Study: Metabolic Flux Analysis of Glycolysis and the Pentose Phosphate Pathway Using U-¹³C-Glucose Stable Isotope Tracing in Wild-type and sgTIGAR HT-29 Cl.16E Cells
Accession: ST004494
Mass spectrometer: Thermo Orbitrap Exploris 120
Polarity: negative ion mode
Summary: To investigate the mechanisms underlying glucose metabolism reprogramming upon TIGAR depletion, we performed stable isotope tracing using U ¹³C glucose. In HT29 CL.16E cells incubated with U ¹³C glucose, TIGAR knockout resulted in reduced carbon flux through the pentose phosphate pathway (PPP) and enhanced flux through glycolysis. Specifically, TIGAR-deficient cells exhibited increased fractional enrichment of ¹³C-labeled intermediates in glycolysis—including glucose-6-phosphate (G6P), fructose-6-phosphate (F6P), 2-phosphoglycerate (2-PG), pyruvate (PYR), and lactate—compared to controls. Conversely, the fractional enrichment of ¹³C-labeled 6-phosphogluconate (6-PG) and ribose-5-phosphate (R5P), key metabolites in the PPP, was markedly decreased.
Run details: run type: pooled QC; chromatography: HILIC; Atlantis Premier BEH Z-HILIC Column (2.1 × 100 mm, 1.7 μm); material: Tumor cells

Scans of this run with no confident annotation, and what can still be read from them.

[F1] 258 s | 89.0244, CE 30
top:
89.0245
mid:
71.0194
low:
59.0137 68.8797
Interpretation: Mass differences fit CH2O to 59.0137. C3H5O3-; most likely C3H6O3 as [M-H]-. No structure assigned.

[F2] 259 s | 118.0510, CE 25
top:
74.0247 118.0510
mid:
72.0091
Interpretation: [M-H]- of C4H9NO3, probably threonine, CC(O)C(N)C(=O)O.
Candidates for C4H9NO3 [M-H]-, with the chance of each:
- threonine, CC(O)C(N)C(=O)O (0.80)
- 1-amino-1,3-dihydroxybutan-2-one, CC(O)C(=O)C(N)O (0.04)
- something else (0.16)

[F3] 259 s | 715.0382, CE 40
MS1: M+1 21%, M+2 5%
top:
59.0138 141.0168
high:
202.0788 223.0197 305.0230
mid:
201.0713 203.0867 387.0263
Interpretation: Probably not a sample metabolite as such: salt cluster ion, C18H27O18Na8-.

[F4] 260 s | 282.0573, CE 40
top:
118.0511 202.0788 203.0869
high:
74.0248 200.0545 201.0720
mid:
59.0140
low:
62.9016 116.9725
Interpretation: By mass alone: 74.0248 C2H4NO2-, 59.0140 C2H3O2-. Possible markers: 74.0248 (glycinate). No formula scored well. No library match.

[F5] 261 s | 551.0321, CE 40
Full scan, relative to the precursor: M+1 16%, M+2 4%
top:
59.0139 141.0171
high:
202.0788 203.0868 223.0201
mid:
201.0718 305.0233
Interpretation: Probably not a sample metabolite as such: salt cluster ion, C14H21O14Na6-.

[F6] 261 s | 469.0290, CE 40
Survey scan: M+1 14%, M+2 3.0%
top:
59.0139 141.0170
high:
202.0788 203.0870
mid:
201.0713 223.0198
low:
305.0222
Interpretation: Probably not a sample metabolite as such: salt cluster ion, C12H18O12Na5-.

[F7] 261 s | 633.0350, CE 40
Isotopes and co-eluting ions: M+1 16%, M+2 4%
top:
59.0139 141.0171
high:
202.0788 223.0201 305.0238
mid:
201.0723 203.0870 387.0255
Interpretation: Best ion formula, uncertain: C16H24N2NaO19P2-. Another ion of the same compound would help confirm this.

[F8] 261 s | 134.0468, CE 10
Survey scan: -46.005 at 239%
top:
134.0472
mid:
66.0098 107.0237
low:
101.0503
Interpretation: Ion formula C5H4N5-; adduct and structure open. This scan alone may not settle the call.

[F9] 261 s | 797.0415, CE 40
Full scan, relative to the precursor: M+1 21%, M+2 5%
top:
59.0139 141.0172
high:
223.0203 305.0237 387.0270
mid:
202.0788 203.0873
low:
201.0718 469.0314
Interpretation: Probably not a sample metabolite as such: salt cluster ion, C20H30O20Na9-.

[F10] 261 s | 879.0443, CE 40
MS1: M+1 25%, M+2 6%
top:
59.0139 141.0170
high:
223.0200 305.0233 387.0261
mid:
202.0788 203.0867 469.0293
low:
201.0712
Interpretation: Probably not a sample metabolite as such: salt cluster ion, C22H33O22Na10-.

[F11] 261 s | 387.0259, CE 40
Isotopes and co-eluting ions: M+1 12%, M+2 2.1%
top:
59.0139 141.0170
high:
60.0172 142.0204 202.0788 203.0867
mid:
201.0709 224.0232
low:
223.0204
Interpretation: Probably not a sample metabolite as such: salt cluster ion, C10H15O10Na4-.

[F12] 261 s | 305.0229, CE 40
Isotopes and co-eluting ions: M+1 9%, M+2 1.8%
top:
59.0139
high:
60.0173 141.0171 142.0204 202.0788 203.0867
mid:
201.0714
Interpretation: Probably not a sample metabolite as such: salt cluster ion, C8H12O8Na3-.

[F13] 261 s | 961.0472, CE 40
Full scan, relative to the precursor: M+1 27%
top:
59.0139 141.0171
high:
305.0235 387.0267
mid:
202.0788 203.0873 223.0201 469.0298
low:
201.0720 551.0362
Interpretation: Probably not a sample metabolite as such: salt cluster ion, C24H36O24Na11-.

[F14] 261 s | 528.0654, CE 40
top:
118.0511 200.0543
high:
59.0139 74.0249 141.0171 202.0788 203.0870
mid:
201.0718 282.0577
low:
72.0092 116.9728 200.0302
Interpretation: By mass alone: 118.0511 C4H8NO3-, 74.0249 C2H4NO2-, 59.0139 C2H3O2-. Possible markers: 74.0249 (glycinate). No formula scored well. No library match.

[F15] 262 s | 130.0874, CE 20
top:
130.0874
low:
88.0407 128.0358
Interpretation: Mass differences fit C3H6 to 88.0407. C6H12NO2-; most likely C6H13NO2 as [M-H]-. No structure assigned.

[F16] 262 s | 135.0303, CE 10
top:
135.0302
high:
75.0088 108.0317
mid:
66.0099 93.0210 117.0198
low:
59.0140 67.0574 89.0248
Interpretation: Mass differences fit H2O to 117.0198, C2H4O2 to 75.0088. Ion formula C4H7O5-; adduct and structure open.

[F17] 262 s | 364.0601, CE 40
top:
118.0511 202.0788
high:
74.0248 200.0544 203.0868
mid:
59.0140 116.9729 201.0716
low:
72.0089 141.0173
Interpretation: By mass alone: 118.0511 C4H8NO3-, 74.0248 C2H4NO2-, 59.0140 C2H3O2-. Possible markers: 74.0248 (glycinate). No formula scored well. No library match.

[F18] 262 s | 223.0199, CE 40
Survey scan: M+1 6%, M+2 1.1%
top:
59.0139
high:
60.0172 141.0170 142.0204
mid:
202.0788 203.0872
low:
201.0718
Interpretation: Probably not a sample metabolite as such: salt cluster ion, C6H9O6Na2-.

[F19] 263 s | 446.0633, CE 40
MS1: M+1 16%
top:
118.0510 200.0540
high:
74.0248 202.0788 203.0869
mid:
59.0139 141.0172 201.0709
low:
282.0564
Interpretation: By mass alone: 118.0510 C4H8NO3-, 74.0248 C2H4NO2-, 59.0139 C2H3O2-. Possible markers: 74.0248 (glycinate). No formula scored well. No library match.

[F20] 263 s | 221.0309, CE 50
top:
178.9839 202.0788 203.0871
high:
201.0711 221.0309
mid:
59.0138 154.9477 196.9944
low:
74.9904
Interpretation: Mass differences fit C3H6 to 178.9839. By mass alone: 59.0138 C2H3O2-. No formula scored well. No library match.

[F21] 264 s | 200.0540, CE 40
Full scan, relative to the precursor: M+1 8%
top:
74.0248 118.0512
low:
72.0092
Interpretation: C6H11NNaO5-; most likely C6H13NO5 as [M+Na-2H]-. No structure assigned. Another ion of the same compound would help confirm this.

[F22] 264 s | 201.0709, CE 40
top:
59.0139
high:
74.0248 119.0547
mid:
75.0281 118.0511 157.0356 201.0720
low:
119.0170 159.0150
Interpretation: By mass alone: 74.0248 C2H4NO2-, 59.0139 C2H3O2-. Possible markers: 74.0248 (glycinate). No formula scored well. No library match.
